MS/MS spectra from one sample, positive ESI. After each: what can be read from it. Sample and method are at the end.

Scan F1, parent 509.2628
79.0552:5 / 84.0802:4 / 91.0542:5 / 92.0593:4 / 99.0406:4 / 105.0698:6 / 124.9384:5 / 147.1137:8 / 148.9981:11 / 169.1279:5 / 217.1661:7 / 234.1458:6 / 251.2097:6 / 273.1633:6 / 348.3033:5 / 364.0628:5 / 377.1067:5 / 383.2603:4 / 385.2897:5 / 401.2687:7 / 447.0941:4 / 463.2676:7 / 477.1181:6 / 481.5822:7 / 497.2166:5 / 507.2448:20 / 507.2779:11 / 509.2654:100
Fragments with one fitting formula: 84.0802 C5H10N+, 79.0552 C6H7+. Commonly read as 84.0802 (lysine or pipecolate immonium), though other structures fit. No formula scored well. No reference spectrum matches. Observed at 505 s.

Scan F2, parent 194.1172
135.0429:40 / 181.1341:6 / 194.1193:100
Ion formula C11H16NO2+; adduct and structure open. This scan alone may not settle the call. Confidence 0.92. Observed at 536 s.
Peak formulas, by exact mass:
- 135.0429 = C8H7O2+ (loss of C3H9N)
- 194.1193 = C11H16NO2+ (precursor)

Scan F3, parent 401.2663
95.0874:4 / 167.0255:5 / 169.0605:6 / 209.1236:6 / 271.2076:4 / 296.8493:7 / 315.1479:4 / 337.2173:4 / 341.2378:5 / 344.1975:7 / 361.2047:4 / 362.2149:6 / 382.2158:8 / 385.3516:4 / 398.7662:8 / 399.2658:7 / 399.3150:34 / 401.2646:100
Ion formula probably C23H38NaO4+. This scan alone may not settle the call. Observed at 537 s.

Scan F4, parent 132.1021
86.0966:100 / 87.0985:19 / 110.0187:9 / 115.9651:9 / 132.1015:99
[M+H]+ of C6H13NO2; a weak lead is Leucine, CC(C)CC(N)C(=O)O or something close to it. Likely class: Carboxylic acids and derivatives. Confidence 0.64. Observed at 531 s.
Peak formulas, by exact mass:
- 86.0966 = C5H12N+ (loss of CH2O2)
- 132.1015 = C6H14NO2+ (precursor)
Possible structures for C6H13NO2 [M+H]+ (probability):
- Leucine, CC(C)CC(N)C(=O)O, p=0.64
- Isoleucine, CCC(C)C(N)C(=O)O, p=0.05
- not listed, p=0.31

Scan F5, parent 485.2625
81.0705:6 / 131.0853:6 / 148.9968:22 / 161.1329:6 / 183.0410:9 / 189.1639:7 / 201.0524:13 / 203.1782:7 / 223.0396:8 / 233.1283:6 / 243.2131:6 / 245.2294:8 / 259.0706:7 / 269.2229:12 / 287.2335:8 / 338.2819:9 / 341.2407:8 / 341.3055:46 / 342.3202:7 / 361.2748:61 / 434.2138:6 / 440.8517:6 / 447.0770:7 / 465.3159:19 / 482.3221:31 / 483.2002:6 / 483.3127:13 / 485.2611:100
[M+Na]+ of C23H43O7P; a weak lead is CCCCCC=CCC=CCCCCCCCC(=O)OCC(O)COP(=O)(O)OCC or something close to it. This ion alone may not settle the call. Confidence 0.59. Observed at 506 s.
Peak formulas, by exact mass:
- 81.0705 = C6H9+
- 131.0853 = C10H11+
- 148.9968 = C2H7NaO4P+
- 161.1329 = C12H17+
- 189.1639 = C14H21+
- 243.2131 = C18H27+
- 341.3055 = C21H41O3+
- 361.2748 = C21H38NaO3+
- 485.2611 = C23H43NaO7P+ (precursor)

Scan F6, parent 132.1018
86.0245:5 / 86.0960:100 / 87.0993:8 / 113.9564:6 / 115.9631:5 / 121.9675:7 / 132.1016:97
[M+H]+ of C6H13NO2; a weak lead is Leucine, CC(C)CC(N)C(=O)O or something close to it. Likely class: Carboxylic acids and derivatives. This scan alone may not settle the call. Confidence 0.60. Observed at 528 s.
Peak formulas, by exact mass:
- 86.0960 = C5H12N+ (loss of CH2O2)
- 132.1016 = C6H14NO2+ (precursor)
Possible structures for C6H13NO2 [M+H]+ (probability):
- Leucine, CC(C)CC(N)C(=O)O, p=0.60
- Isoleucine, CCC(C)C(N)C(=O)O, p=0.05
- not listed, p=0.35

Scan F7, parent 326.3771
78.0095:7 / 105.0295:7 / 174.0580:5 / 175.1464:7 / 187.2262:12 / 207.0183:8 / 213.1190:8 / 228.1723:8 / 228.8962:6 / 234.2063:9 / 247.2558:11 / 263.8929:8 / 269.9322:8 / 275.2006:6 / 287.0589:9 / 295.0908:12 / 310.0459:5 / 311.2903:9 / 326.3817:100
Ion formula C22H48N+; adduct and structure open. This scan alone may not settle the call. Observed at 532 s.

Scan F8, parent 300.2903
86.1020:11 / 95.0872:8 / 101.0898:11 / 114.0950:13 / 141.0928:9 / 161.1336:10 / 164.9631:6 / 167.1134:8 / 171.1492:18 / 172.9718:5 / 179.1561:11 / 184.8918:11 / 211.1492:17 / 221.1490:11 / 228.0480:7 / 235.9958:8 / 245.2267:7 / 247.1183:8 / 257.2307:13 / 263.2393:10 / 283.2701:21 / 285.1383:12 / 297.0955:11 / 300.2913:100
Ion formula probably C18H38NO2+. Much of the strong signal is not assigned to this ion. Observed at 531 s.

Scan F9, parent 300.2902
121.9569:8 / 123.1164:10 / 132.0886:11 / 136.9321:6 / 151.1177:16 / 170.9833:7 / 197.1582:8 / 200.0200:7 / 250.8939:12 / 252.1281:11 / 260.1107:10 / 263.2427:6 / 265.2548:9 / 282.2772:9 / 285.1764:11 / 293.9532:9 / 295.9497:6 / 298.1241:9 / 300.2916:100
Ion formula C18H38NO2+; adduct and structure open. Observed at 530 s.

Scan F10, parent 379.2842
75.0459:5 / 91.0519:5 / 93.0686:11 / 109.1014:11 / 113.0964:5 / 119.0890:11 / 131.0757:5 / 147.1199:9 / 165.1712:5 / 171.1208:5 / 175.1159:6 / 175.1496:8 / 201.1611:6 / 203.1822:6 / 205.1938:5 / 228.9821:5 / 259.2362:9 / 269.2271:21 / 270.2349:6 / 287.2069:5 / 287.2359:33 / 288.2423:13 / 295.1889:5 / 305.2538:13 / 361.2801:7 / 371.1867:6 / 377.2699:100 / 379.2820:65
Ion formula probably C23H39O4+. Observed at 539 s.

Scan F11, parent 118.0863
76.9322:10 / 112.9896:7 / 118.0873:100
Ion formula probably C5H12NO2+. This scan alone may not settle the call. Observed at 515 s.

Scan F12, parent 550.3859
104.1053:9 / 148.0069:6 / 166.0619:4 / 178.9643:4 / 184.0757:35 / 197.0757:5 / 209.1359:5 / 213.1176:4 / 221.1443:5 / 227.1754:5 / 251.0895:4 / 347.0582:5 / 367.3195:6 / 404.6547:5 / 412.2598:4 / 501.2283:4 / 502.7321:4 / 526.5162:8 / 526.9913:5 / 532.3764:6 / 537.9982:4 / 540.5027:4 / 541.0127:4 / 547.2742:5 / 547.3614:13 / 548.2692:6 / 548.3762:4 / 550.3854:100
Ion formula probably C28H57NO7P+. Observed at 517 s.

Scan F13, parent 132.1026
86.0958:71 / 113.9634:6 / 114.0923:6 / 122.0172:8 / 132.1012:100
[M+H]+ of C6H13NO2; a weak lead is Leucine, CC(C)CC(N)C(=O)O or something close to it. Likely class: Carboxylic acids and derivatives. Confidence 0.60. Observed at 515 s.
Peak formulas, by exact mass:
- 86.0958 = C5H12N+ (loss of CH2O2)
- 114.0923 = C6H12NO+ (loss of H2O)
- 132.1012 = C6H14NO2+ (precursor)
Possible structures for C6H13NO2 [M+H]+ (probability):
- Leucine, CC(C)CC(N)C(=O)O, p=0.60
- Isoleucine, CCC(C)C(N)C(=O)O, p=0.06
- not listed, p=0.34

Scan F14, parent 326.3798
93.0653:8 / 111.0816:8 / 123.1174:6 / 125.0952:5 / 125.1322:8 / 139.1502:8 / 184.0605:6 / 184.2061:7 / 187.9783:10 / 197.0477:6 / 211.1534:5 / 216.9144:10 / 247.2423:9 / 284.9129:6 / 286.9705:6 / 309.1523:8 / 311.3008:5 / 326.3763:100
Ion formula probably C22H48N+. This scan alone may not settle the call. Observed at 533 s.

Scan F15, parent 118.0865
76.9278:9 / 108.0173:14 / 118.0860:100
Ion formula C5H12NO2+; adduct and structure open. Observed at 519 s.

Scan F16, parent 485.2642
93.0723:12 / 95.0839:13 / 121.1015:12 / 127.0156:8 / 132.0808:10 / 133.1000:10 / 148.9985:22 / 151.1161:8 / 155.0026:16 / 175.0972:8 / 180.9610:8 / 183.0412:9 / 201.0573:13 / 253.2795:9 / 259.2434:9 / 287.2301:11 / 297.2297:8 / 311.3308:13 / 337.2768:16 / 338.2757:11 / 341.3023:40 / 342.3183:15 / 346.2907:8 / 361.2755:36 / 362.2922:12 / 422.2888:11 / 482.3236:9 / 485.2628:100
Ion formula probably C23H43NaO7P+. This ion alone may not settle the call. Observed at 508 s.

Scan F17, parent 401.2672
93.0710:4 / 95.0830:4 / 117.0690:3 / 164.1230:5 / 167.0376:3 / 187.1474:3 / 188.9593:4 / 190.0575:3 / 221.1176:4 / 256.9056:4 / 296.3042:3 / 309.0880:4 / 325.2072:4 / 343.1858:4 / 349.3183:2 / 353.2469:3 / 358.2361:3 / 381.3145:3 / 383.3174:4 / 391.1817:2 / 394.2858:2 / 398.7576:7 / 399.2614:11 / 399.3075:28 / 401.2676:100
Ion formula probably C23H38NaO4+. This scan alone may not settle the call. Observed at 538 s.

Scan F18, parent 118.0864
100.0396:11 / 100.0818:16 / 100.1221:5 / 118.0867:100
Ion formula probably C5H12NO2+. Observed at 518 s.

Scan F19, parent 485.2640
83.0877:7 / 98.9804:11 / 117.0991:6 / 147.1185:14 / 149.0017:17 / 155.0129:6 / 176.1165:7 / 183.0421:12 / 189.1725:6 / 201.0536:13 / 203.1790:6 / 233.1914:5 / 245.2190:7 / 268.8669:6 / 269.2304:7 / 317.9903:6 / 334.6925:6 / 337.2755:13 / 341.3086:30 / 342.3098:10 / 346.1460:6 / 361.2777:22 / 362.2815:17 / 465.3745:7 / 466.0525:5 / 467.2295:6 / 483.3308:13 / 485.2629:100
Ion formula probably C23H43NaO7P+. This ion alone may not settle the call. Observed at 509 s.

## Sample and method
Organism or sample type: Mus musculus
Instrument: maXis
Preparation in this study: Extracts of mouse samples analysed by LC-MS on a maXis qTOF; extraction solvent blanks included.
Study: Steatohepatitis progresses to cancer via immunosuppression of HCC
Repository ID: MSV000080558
